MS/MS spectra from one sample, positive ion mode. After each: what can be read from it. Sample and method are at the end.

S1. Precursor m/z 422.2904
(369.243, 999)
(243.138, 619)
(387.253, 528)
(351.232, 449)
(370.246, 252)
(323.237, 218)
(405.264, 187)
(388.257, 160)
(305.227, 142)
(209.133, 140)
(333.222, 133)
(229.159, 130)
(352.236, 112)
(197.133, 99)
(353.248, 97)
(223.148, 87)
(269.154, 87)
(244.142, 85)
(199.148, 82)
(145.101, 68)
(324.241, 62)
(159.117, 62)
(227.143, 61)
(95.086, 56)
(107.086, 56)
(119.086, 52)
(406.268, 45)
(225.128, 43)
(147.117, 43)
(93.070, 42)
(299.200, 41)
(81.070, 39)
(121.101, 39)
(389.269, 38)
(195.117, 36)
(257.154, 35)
[M+NH4]+ of C24H36O5; a weak lead is 3a-7,12-diketo-cholanic-acid, CC(CCC(=O)O)C1CCC2C3C(=O)CC4CC(O)CCC4(C)C3CC(=O)C12C or something close to it. Likely class: Steroids and steroid derivatives. Confidence 0.68. Retention 235 s.
Peak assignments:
405.264 C24H37O5+ (loss of NH3)
387.253 C24H35O4+ (loss of H2O + NH3)
369.243 C24H33O3+ (loss of 2 H2O + NH3)
351.232 C24H31O2+ (loss of H9NO3)
333.222 C24H29O+ (loss of H11NO4)
323.237 C23H31O+ (loss of CH9NO4)
305.227 C23H29+ (loss of CH11NO5)
229.159 C16H21O+ (loss of C8H19NO4)
227.143 C16H19O+ (loss of C8H21NO4)
225.128 C16H17O+ (loss of C8H23NO4)
223.148 C17H19+ (loss of C7H21NO5)
209.133 C16H17+
199.148 C15H19+
197.133 C15H17+
159.117 C12H15+
147.117 C11H15+
145.101 C11H13+
119.086 C9H11+
107.086 C8H11+
95.086 C7H11+
93.070 C7H9+
Candidates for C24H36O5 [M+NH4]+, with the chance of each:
3a-7,12-diketo-cholanic-acid, CC(CCC(=O)O)C1CCC2C3C(=O)CC4CC(O)CCC4(C)C3CC(=O)C12C, p=0.45
other, p=0.55

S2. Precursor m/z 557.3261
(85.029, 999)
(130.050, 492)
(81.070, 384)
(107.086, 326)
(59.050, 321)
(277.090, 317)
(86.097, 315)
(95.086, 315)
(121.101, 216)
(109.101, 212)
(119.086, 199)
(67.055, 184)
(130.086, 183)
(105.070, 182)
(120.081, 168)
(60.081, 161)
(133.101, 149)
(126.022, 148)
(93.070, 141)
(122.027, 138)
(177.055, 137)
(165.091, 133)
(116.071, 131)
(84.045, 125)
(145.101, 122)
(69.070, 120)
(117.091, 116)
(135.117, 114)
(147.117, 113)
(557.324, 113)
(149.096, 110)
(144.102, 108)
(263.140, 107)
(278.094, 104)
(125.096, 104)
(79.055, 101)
Tentative composition C28H49N2O7S+. Another ion of the same compound would help confirm this. Confidence 0.66. Retention 243 s.
Peak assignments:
557.324 C28H49N2O7S+ precursor
277.090 C15H17O3S+
263.140 C14H19N2O3+
177.055 C10H9O3+
165.091 C10H13O2+
149.096 C10H13O+
147.117 C11H15+
145.101 C11H13+
144.102 C7H14NO2+
135.117 C10H15+
133.101 C10H13+
130.086 C6H12NO2+
130.050 C5H8NO3+
126.022 C2H8NO3S+
125.096 C8H13O+
122.027 C3H8NO2S+
120.081 C8H10N+
119.086 C9H11+
117.091 C6H13O2+
116.071 C5H10NO2+
109.101 C8H13+
107.086 C8H11+
105.070 C8H9+
95.086 C7H11+
93.070 C7H9+
86.097 C5H12N+
85.029 C4H5O2+
84.045 C4H6NO+
81.070 C6H9+
79.055 C6H7+
69.070 C5H9+
67.055 C5H7+
60.081 C3H10N+
59.050 C3H7O+

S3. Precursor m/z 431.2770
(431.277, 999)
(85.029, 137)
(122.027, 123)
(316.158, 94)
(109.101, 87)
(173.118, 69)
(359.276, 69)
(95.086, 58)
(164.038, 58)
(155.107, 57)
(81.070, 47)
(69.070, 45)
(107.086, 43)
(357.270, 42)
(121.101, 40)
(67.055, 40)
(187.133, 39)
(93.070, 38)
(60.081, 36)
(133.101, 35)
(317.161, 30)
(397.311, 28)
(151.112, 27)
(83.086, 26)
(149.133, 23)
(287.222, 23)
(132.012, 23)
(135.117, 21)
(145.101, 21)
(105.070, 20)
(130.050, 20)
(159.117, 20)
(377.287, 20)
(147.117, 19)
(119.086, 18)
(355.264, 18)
Ion C24H40NaO5+, likely [M+Na]+ of C24H40O5; structure open. Confidence 0.90. Retention 247 s.
Peak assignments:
431.277 C24H40NaO5+ precursor
355.264 C24H35O2+ (loss of H5NaO3)
287.222 C16H31O4+ (loss of C8H9NaO)
187.133 C10H19O3+
173.118 C9H17O3+
159.117 C12H15+
155.107 C9H15O2+
151.112 C10H15O+
149.133 C11H17+
147.117 C11H15+
145.101 C11H13+
135.117 C10H15+
133.101 C10H13+
119.086 C9H11+
109.101 C8H13+
107.086 C8H11+
105.070 C8H9+
95.086 C7H11+
93.070 C7H9+
85.029 C4H5O2+
83.086 C6H11+
81.070 C6H9+
69.070 C5H9+
67.055 C5H7+

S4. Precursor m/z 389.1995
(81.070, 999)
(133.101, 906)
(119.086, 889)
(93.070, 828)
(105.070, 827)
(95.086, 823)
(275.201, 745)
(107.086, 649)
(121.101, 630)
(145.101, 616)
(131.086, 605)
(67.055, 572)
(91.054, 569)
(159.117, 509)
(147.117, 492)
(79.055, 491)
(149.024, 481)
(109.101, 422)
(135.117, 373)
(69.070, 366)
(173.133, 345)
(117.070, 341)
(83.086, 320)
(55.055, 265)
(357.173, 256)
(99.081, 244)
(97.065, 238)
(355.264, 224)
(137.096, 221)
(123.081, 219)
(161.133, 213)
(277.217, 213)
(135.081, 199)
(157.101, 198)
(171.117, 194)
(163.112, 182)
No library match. Formula candidates: C22H30ClN2O2+ (100% of fragment height). The first would be C22H29ClN2O2 as [M+H]+. Under C22H30ClN2O2+: main product ions: 357.173 C21H26ClN2O+, 277.217 C18H29O2+, 275.201 C18H27O2+, 173.133 C13H17+, 171.117 C13H15+, 163.112 C11H15O+, 161.133 C12H17+, 159.117 C12H15+, 157.101 C12H13+, 147.117 C11H15+, 145.101 C11H13+, 137.096 C9H13O+, 135.117 C10H15+, 135.081 C9H11O+, 133.101 C10H13+, 131.086 C10H11+, 123.081 C8H11O+, 119.086 C9H11+, 117.070 C9H9+, 109.101 C8H13+, 107.086 C8H11+, 105.070 C8H9+, 99.081 C6H11O+, 97.065 C6H9O+, 95.086 C7H11+, 93.070 C7H9+, 91.054 C7H7+, 83.086 C6H11+, 81.070 C6H9+, 79.055 C6H7+, 69.070 C5H9+, 67.055 C5H7+, 55.055 C4H7+. Losses from the precursor: CH4O to 357.173. Retention 249 s.

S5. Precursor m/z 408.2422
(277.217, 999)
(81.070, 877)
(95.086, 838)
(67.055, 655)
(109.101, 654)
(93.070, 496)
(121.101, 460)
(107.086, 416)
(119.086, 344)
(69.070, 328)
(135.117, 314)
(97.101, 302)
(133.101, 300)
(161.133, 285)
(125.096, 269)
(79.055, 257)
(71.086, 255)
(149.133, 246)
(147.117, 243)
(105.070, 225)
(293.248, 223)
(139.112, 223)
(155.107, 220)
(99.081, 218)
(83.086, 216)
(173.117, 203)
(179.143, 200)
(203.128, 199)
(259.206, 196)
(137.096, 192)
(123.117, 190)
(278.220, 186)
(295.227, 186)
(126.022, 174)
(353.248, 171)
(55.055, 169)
Ion C19H38NO6S+, likely [M+NH4]+ of C19H34O6S; structure open. Confidence 0.78. Retention 252 s.
Peak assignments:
295.227 C18H31O3+ (loss of CH7NO3S)
277.217 C18H29O2+ (loss of CH9NO4S)
259.206 C18H27O+ (loss of CH11NO5S)
203.128 C10H19O4+
179.143 C12H19O+
173.117 C9H17O3+
161.133 C12H17+
155.107 C9H15O2+
149.133 C11H17+
147.117 C11H15+
139.112 C9H15O+
137.096 C9H13O+
135.117 C10H15+
133.101 C10H13+
125.096 C8H13O+
123.117 C9H15+
119.086 C9H11+
109.101 C8H13+
107.086 C8H11+
105.070 C8H9+
99.081 C6H11O+
97.101 C7H13+
95.086 C7H11+
93.070 C7H9+
83.086 C6H11+
81.070 C6H9+
79.055 C6H7+
71.086 C5H11+
69.070 C5H9+
67.055 C5H7+
55.055 C4H7+

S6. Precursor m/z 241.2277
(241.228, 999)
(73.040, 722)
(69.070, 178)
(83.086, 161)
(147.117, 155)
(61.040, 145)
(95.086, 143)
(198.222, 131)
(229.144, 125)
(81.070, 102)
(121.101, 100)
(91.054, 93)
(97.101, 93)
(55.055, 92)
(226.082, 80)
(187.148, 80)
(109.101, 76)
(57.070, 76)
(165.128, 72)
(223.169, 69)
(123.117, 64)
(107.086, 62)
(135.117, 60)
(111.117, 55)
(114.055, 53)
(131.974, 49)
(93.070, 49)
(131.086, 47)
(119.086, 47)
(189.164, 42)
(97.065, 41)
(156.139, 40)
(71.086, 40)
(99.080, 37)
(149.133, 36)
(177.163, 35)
Ion C14H29N2O+, likely [M+H]+ of C14H28N2O; structure open. Confidence 0.73. Retention 259 s.
Peak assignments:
241.228 C14H29N2O+ precursor
198.222 C13H28N+ (loss of HNCO)
177.163 C13H21+ (loss of CH8N2O)
156.139 C9H18NO+ (loss of C5H11N)
149.133 C11H17+ (loss of C3H12N2O)
131.086 C10H11+ (loss of C4H18N2O)
123.117 C9H15+ (loss of C5H14N2O)
119.086 C9H11+ (loss of C5H18N2O)
111.117 C8H15+ (loss of C6H14N2O)
109.101 C8H13+ (loss of C6H16N2O)
107.086 C8H11+ (loss of C6H18N2O)
99.080 C6H11O+ (loss of C8H18N2)
97.101 C7H13+ (loss of C7H16N2O)
97.065 C6H9O+ (loss of C8H20N2)
95.086 C7H11+ (loss of C7H18N2O)
93.070 C7H9+ (loss of C7H20N2O)
91.054 C7H7+ (loss of C7H22N2O)
83.086 C6H11+ (loss of C8H18N2O)
81.070 C6H9+ (loss of C8H20N2O)
73.040 C2H5N2O+ (loss of C12H24)
71.086 C5H11+ (loss of C9H18N2O)
69.070 C5H9+ (loss of C9H20N2O)
57.070 C4H9+ (loss of C10H20N2O)
55.055 C4H7+ (loss of C10H22N2O)

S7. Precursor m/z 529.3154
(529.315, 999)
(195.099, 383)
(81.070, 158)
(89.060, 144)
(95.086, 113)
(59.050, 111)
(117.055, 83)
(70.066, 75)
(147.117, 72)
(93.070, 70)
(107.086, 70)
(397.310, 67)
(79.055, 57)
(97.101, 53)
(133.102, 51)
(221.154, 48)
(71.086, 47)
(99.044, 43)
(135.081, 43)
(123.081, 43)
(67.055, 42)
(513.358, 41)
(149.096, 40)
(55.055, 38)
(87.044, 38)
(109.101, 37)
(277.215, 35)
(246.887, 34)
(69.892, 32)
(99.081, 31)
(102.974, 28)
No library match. Formula: undetermined. Small ions: 149.096 C10H13O+, 147.117 C11H15+, 135.081 C9H11O+, 133.102 C10H13+, 123.081 C8H11O+, 117.055 C5H9O3+, 109.101 C8H13+, 107.086 C8H11+, 99.081 C6H11O+, 99.044 C5H7O2+, 97.101 C7H13+, 95.086 C7H11+, 93.070 C7H9+, 89.060 C4H9O2+, 87.044 C4H7O2+, 81.070 C6H9+, 79.055 C6H7+, 71.086 C5H11+, 70.066 C4H8N+, 67.055 C5H7+, 59.050 C3H7O+. Commonly read as 89.060 (polyethylene glycol unit), 70.066 (proline immonium), though other structures fit. Retention 262 s.

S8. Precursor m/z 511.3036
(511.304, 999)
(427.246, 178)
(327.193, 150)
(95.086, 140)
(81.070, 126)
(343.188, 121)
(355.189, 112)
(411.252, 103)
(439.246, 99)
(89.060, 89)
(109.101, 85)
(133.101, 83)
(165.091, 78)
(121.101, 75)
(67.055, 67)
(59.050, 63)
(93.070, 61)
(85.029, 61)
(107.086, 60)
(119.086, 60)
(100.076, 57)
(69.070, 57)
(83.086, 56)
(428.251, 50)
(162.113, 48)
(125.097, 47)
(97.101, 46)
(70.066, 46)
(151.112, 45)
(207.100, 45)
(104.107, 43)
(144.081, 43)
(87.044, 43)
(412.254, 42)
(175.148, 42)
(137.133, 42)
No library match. Formula: undetermined. Small ions: 165.091 C10H13O2+, 162.113 C7H16NO3+, 151.112 C10H15O+, 144.081 C10H10N+, 137.133 C10H17+, 133.101 C10H13+, 125.097 C8H13O+, 119.086 C9H11+, 109.101 C8H13+, 107.086 C8H11+, 104.107 C5H14NO+, 100.076 C5H10NO+, 97.101 C7H13+, 95.086 C7H11+, 93.070 C7H9+, 89.060 C4H9O2+, 87.044 C4H7O2+, 85.029 C4H5O2+, 83.086 C6H11+, 81.070 C6H9+, 70.066 C4H8N+, 69.070 C5H9+, 67.055 C5H7+, 59.050 C3H7O+. Commonly read as 104.107 (choline), 89.060 (polyethylene glycol unit), 70.066 (proline immonium), though other structures fit. Retention 269 s.

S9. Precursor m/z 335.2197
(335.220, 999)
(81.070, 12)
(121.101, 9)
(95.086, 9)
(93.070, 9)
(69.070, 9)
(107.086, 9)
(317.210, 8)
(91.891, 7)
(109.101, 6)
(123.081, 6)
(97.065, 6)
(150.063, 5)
Tentative composition C18H32NaO4+. Confidence 0.75. Retention 270 s.
Peak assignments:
335.220 C18H32NaO4+ precursor
317.210 C18H30NaO3+ (loss of H2O)
123.081 C8H11O+
109.101 C8H13+
107.086 C8H11+
97.065 C6H9O+
95.086 C7H11+
93.070 C7H9+
81.070 C6H9+
69.070 C5H9+

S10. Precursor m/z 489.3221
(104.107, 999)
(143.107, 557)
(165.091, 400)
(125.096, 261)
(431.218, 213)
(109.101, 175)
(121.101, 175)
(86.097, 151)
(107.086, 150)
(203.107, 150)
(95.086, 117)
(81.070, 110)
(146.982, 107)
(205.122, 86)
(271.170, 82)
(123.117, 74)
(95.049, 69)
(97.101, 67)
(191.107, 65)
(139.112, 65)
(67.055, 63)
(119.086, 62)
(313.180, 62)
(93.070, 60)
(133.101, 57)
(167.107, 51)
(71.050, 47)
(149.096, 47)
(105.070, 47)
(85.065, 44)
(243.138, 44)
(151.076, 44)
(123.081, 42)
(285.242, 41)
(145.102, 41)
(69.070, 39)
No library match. Formula: undetermined. Small ions: 167.107 C10H15O2+, 165.091 C10H13O2+, 143.107 C8H15O2+, 139.112 C9H15O+, 133.101 C10H13+, 125.096 C8H13O+, 123.117 C9H15+, 119.086 C9H11+, 109.101 C8H13+, 107.086 C8H11+, 104.107 C5H14NO+, 97.101 C7H13+, 95.086 C7H11+, 95.049 C6H7O+, 93.070 C7H9+, 86.097 C5H12N+, 81.070 C6H9+, 67.055 C5H7+. Commonly read as 104.107 (choline), 86.097 (leucine or isoleucine immonium), though other structures fit. Retention 276 s.

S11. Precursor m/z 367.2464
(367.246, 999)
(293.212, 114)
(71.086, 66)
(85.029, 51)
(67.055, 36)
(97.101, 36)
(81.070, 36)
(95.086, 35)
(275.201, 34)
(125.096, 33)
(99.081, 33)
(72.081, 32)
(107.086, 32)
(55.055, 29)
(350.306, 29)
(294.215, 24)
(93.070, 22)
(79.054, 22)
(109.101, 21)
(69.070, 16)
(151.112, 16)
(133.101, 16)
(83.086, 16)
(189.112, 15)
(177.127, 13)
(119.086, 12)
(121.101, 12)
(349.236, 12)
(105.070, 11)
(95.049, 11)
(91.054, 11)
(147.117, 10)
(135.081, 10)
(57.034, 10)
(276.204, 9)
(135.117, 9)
[M+Na]+ of C19H36O5; a weak lead is bempedoic acid, CC(C)(CCCCCC(O)CCCCCC(C)(C)C(=O)O)C(=O)O or something close to it. This scan alone may not settle the call. Confidence 0.51. Retention 278 s.
Peak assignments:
367.246 C19H36NaO5+ precursor
349.236 C19H34NaO4+ (loss of H2O)
293.212 C18H29O3+ (loss of CH7NaO2)
275.201 C18H27O2+ (loss of CH9NaO3)
189.112 C9H17O4+ (loss of C10H19NaO)
177.127 C12H17O+ (loss of C7H19NaO4)
151.112 C10H15O+
147.117 C11H15+
135.117 C10H15+
135.081 C9H11O+
133.101 C10H13+
125.096 C8H13O+
119.086 C9H11+
109.101 C8H13+
107.086 C8H11+
105.070 C8H9+
99.081 C6H11O+
97.101 C7H13+
95.086 C7H11+
95.049 C6H7O+
93.070 C7H9+
91.054 C7H7+
85.029 C4H5O2+
83.086 C6H11+
81.070 C6H9+
79.054 C6H7+
71.086 C5H11+
69.070 C5H9+
67.055 C5H7+
57.034 C3H5O+
55.055 C4H7+
Candidates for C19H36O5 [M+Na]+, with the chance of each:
bempedoic acid, CC(C)(CCCCCC(O)CCCCCC(C)(C)C(=O)O)C(=O)O, p=0.51
other, p=0.49

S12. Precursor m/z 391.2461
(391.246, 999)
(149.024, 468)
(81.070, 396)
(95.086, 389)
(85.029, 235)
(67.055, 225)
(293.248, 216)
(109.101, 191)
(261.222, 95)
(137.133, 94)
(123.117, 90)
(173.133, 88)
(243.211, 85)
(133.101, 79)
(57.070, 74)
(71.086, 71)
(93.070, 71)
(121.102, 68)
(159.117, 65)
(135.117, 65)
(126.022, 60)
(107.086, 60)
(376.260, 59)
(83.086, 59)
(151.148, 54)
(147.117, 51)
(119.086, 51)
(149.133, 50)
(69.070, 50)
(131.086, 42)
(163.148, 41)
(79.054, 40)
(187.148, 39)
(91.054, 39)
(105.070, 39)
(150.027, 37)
Ion C21H36NaO5+, likely [M+Na]+ of C21H36O5; structure open. Confidence 0.89. Retention 278 s.
Peak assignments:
391.246 C21H36NaO5+ precursor
293.248 C19H33O2+ (loss of C2H3NaO3)
261.222 C18H29O+ (loss of C3H7NaO4)
243.211 C18H27+ (loss of C3H9NaO5)
187.148 C14H19+
173.133 C13H17+
163.148 C12H19+
159.117 C12H15+
151.148 C11H19+
149.133 C11H17+
149.024 C8H5O3+
147.117 C11H15+
137.133 C10H17+
135.117 C10H15+
133.101 C10H13+
131.086 C10H11+
123.117 C9H15+
119.086 C9H11+
109.101 C8H13+
107.086 C8H11+
105.070 C8H9+
95.086 C7H11+
93.070 C7H9+
91.054 C7H7+
85.029 C4H5O2+
83.086 C6H11+
81.070 C6H9+
79.054 C6H7+
71.086 C5H11+
69.070 C5H9+
67.055 C5H7+
57.070 C4H9+

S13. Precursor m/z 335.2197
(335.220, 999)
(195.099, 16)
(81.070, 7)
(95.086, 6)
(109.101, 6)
Ion C18H32NaO4+, likely [M+Na]+ of C18H32O4; structure open. Confidence 0.86. Retention 280 s.
Peak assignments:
335.220 C18H32NaO4+ precursor
195.099 C9H16NaO3+ (loss of C9H16O)
109.101 C8H13+
95.086 C7H11+
81.070 C6H9+
Candidates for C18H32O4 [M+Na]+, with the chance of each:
9-hydroxy-9-[(1E,3Z)-nona-1,3-dienoxy]nonanoic acid, CCCCCC=CC=COC(O)CCCCCCCC(=O)O, p=0.07
other, p=0.93

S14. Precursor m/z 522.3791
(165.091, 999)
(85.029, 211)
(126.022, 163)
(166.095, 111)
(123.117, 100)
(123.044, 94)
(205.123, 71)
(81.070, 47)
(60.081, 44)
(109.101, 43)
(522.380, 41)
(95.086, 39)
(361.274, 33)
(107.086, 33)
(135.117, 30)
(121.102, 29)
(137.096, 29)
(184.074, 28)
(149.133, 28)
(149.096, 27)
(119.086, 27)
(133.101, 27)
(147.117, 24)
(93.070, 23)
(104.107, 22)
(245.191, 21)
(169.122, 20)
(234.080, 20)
Tentative composition C30H52NO6+. This scan alone may not settle the call. Confidence 0.81. Retention 281 s.
Peak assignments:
522.380 C30H52NO6+ precursor
205.123 C13H17O2+
165.091 C10H13O2+
123.117 C9H15+
123.044 C7H7O2+
109.101 C8H13+
85.029 C4H5O2+
81.070 C6H9+
60.081 C3H10N+

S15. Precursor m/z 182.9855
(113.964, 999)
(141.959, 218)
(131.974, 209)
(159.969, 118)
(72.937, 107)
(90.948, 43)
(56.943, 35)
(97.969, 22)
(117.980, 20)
Reads as inorganic or metal-containing ion. Confidence 0.80. Retention 283 s.

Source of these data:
Species: Mus musculus
Acquired on: Q Exactive
Study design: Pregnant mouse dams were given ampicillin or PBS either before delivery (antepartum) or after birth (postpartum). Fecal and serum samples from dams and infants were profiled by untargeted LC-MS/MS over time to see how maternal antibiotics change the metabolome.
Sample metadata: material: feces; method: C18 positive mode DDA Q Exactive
Title: Maternal Infant Mouse Antibiotics
Keywords: antibiotics, milk
